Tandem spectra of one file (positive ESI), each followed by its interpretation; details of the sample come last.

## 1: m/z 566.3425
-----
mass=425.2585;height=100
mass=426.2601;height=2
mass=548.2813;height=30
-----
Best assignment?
Ion formula C27H53NO9P+; adduct and structure open. A better scan would help confirm this. RT 23.1 min.

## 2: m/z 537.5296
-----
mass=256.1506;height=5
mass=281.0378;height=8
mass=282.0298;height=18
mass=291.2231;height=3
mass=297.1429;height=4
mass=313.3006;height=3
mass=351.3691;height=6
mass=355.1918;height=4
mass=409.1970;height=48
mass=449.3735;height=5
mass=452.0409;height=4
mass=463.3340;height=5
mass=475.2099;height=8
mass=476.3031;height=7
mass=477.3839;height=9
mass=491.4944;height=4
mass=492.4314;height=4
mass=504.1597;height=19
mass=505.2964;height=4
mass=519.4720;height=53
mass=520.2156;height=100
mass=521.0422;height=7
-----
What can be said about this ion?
Ion formula probably C34H69N2O2+. A better scan would help confirm this. Much of the strong signal is not assigned to this ion. RT 23.3 min.

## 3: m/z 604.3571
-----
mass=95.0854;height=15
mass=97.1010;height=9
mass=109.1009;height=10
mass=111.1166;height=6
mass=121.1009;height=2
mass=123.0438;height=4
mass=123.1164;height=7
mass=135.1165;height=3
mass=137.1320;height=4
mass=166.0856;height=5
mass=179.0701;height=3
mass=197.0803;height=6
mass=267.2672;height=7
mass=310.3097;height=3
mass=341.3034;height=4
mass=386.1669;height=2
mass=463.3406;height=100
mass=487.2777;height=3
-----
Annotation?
Precursor loses C2H8NO4P to 463.3406. Ion formula probably C30H55NO9P+. RT 23.3 min.

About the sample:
Species: Mus musculus
Instrument: LTQ Orbitrap Velos
Preparation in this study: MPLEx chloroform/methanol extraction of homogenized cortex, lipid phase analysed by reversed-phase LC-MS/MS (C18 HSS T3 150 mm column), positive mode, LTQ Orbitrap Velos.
Run details: material: brain cortex; treatment: wild-type West Nile virus; extract: MPLEx chloroform/methanol, lipid phase; method: LC-MS/MS lipidomics, positive mode, C18 150 mm; strain: C57BL/6J; time: 1 days
Study: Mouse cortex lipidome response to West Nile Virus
Tags: omics, lipidomics, WNV
MassIVE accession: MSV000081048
